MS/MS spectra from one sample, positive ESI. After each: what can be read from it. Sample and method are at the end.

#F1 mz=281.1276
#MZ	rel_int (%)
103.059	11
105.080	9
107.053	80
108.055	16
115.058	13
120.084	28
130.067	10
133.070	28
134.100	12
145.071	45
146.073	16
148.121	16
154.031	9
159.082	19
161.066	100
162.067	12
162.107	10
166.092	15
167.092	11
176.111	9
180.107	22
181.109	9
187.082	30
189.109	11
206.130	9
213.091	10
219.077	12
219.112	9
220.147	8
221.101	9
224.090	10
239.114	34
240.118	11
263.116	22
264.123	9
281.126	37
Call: Ion formula probably C17H17N2O2+. Some main peaks are unassigned, so the spectrum may be mixed. tR 4.5 min.

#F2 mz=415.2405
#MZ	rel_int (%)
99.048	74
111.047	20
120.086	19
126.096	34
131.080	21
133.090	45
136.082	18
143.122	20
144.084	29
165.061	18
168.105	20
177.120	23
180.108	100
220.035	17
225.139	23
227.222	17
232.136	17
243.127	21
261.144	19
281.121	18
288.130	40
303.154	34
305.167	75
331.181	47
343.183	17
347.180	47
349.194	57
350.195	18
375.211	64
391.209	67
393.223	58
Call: Losses from the precursor: C5H8 to 347.180. Small ions: 131.080 C5H11N2O2+. tR 4.5 min.

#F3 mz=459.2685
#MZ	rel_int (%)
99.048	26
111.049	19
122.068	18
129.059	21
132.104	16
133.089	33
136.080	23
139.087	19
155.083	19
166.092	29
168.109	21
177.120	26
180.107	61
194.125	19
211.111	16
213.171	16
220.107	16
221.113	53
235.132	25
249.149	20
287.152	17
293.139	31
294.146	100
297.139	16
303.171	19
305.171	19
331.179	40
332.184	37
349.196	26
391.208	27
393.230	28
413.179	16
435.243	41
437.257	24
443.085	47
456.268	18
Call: Losses from the precursor: C5H8 to 391.208. Small ions: 132.104 C6H14NO2+. tR 4.7 min.

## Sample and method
Species: Homo sapiens
MS platform: maXis
Study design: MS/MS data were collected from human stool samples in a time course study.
Method: maXis instrument, MS/MS
Material: stool
Study: Human Stool Study from Human Stool
Accession: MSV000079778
